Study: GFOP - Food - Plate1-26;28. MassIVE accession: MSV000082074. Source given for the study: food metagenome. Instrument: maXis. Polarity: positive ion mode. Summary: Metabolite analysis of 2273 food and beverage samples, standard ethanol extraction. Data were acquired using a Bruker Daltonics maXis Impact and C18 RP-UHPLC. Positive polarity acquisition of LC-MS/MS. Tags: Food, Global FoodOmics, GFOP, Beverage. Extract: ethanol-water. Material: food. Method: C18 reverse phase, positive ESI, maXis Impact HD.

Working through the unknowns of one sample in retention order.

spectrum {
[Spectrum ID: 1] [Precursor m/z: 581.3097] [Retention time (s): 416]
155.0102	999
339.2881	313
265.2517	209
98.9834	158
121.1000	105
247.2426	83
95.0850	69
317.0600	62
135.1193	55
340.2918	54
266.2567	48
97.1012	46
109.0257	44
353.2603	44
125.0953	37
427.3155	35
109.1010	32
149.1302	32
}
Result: A weak lead: LPI 18:1, C27H51O12P, [M+H-H2O]+.
Peaks: 95.0850 C7H11+; 97.1012 C7H13+; 98.9834 H4O4P+; 121.1000 C9H13+; 155.0102 C3H8O5P+; 247.2426 C18H31+; 265.2517 C18H33O+; 339.2881 C21H39O3+

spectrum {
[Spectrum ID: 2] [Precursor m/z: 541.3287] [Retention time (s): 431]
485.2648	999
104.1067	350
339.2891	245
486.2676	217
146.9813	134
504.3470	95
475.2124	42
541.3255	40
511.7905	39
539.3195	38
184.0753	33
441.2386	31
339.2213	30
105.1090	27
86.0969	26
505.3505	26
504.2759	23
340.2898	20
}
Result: Losses from the precursor: C4H8 to 485.2648. Small ions: 104.1067 C5H14NO+.

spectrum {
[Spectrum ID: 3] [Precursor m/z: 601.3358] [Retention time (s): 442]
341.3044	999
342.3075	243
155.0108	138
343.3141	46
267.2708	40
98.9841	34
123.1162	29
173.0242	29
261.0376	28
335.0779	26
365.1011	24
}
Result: Likely the lipid LPI 18:0 (C27H53O12P, [M+H]+).
Peaks: 155.0108 C3H8O5P+; 341.3044 C21H41O3+

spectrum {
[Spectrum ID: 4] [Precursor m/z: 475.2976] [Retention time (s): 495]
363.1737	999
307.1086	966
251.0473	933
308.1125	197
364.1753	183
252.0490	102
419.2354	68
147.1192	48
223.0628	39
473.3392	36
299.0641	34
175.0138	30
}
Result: Ion C28H44O4P+, likely [M+H]+ of C28H43O4P; structure open.

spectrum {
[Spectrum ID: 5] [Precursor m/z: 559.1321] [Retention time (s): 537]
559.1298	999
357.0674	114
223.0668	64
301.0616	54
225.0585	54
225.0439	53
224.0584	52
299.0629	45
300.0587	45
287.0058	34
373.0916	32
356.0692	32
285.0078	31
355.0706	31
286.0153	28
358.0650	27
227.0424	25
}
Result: Likely siloxane background ion. A better scan would help confirm this.

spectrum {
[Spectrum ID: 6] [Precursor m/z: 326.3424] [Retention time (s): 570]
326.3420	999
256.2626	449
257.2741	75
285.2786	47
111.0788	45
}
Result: Likely amylamine-C16:0, CCCCCCCCCCCCCCCC(=O)NCCCCC or a close isomer (C21H43NO, [M+H]+).
Structure candidates for C21H43NO [M+H]+, most likely first: amylamine-C16:0, CCCCCCCCCCCCCCCC(=O)NCCCCC: 0.07; CCCCCCCCCCCCCCCC(=O)NCC(C)CC (in silico): 0.05; N-(3-methylbutyl)hexadecanamide, CCCCCCCCCCCCCCCC(=O)NCCC(C)C: 0.04; something else: 0.84
Peaks: 256.2626 C16H34NO+ loss of C5H10; 326.3420 precursor

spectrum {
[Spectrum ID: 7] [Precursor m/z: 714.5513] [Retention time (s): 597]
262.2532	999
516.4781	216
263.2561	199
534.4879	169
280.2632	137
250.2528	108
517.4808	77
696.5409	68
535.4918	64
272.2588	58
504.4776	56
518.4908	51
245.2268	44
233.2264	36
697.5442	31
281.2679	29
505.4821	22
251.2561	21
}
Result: A weak lead: HexCer 34:2;O3, C40H75NO9, [M+H]+.
Peaks: 245.2268 C18H29+; 250.2528 C17H32N+; 262.2532 C18H32N+; 272.2588 C16H34NO2+; 280.2632 C18H34NO+; 504.4776 C33H62NO2+; 516.4781 C34H62NO2+ loss of C6H14O7; 518.4908 C34H64NO2+ loss of C6H12O7; 534.4879 C34H64NO3+ loss of C6H12O6; 696.5409 C40H74NO8+ loss of H2O

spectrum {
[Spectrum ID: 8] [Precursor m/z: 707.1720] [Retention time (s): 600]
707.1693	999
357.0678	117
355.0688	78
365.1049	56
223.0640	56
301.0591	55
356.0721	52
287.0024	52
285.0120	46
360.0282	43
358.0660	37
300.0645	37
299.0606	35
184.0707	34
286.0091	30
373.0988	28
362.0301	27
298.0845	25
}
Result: Likely siloxane background ion. A better scan would help confirm this.

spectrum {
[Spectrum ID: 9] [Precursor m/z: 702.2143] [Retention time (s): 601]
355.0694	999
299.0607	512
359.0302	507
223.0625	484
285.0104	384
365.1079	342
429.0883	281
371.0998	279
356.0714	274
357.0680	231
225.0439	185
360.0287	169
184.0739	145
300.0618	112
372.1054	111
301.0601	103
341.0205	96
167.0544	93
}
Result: Likely siloxane background ion.

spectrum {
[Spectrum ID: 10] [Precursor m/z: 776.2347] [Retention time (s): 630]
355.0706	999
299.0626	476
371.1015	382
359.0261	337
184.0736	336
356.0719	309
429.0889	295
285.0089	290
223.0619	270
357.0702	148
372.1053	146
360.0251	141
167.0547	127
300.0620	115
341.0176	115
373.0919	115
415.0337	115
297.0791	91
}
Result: Likely siloxane background ion.

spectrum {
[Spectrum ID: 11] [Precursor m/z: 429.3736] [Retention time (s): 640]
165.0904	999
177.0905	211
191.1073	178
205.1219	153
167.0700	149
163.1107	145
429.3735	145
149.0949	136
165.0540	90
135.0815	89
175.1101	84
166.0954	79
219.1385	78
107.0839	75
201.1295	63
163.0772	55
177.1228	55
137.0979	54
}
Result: Tentative composition C29H49O2+.
Structure candidates, most likely first: Cc1c(C)c2c(c(C)c1O)C=CC(C)(CCCC(C)CCCC(C)CCCC(C)C)O2 as [M+H]+: 0.30; Tocopherylquinone, CC1=C(C)C(=O)C(CCC(C)(O)CCCC(C)CCCC(C)CCCC(C)C)=C(C)C1=O as [M+H-H2O]+: 0.07; something else: 0.63
Peaks: 149.0949 C10H13O+; 163.1107 C11H15O+; 165.0904 C10H13O2+; 175.1101 C12H15O+; 177.0905 C11H13O2+; 191.1073 C12H15O2+; 205.1219 C13H17O2+; 219.1385 C14H19O2+; 429.3735 precursor

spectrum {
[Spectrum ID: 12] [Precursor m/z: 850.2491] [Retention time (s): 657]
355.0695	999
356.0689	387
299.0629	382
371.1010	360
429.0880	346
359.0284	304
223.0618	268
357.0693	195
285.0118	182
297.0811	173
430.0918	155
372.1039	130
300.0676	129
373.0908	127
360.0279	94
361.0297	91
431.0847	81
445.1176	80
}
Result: Likely siloxane background ion.

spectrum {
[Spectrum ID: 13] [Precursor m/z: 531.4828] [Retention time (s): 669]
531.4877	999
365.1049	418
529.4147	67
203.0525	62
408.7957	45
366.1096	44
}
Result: Tentative composition C32H64N2NaO2+. This ion alone may not settle the call.

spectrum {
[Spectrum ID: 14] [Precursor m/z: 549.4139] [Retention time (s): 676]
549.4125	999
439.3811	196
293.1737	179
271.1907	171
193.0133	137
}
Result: Tentative composition C31H58NaO6+.
Peaks: 271.1907 C15H27O4+; 293.1737 C17H25O4+; 549.4125 precursor

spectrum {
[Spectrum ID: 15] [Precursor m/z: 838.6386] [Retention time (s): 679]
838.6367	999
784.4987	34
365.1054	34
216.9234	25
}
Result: Composition C46H89NNaO10+; not identified further. This ion alone may not settle the call.

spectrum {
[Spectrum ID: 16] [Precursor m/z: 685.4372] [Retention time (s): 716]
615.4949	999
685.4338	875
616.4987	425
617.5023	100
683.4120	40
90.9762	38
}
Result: Tentative composition C42H63NaO4P+. This ion alone may not settle the call. Much of the strong signal is not assigned to this ion.

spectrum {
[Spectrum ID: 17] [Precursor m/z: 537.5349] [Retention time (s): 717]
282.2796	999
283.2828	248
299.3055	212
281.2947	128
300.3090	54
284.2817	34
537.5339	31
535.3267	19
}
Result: [M+H]+ of C34H68N2O2; a weak lead is N-[2-(hexadecanoylamino)ethyl]hexadecanamide, CCCCCCCCCCCCCCCC(=O)NCCNC(=O)CCCCCCCCCCCCCCC or something close to it.
Structure candidates for C34H68N2O2 [M+H]+, most likely first: N-[2-(hexadecanoylamino)ethyl]hexadecanamide, CCCCCCCCCCCCCCCC(=O)NCCNC(=O)CCCCCCCCCCCCCCC: 0.68; something else: 0.32
Peaks: 281.2947 C18H37N2+; 282.2796 C18H36NO+; 299.3055 C18H39N2O+; 537.5339 precursor

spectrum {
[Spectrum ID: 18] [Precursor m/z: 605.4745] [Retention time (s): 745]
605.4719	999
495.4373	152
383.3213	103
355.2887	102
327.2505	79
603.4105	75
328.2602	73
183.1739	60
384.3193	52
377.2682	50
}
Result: Tentative composition C35H66NaO6+.

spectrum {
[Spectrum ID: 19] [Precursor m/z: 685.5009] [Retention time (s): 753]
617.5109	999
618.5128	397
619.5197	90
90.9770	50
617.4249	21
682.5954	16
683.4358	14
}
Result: Tentative formulas, best first: C46H69O2S+ (76% of fragment height).

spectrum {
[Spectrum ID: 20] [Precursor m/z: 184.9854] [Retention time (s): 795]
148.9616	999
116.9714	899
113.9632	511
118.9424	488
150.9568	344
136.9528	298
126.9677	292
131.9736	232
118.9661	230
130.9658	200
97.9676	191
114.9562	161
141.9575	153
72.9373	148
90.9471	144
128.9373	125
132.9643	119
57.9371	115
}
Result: Likely inorganic or metal-containing ion.

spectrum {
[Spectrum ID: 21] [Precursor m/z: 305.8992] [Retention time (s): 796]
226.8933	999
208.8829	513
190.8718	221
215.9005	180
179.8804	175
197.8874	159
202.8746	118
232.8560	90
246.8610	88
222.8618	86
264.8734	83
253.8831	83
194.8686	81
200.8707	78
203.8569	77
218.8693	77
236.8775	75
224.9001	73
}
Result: Likely inorganic or metal-containing ion.

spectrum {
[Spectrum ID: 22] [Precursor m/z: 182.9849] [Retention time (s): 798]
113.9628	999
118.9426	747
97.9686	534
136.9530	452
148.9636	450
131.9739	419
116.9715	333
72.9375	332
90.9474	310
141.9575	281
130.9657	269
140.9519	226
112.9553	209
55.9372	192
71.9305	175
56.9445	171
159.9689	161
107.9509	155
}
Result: Likely inorganic or metal-containing ion.
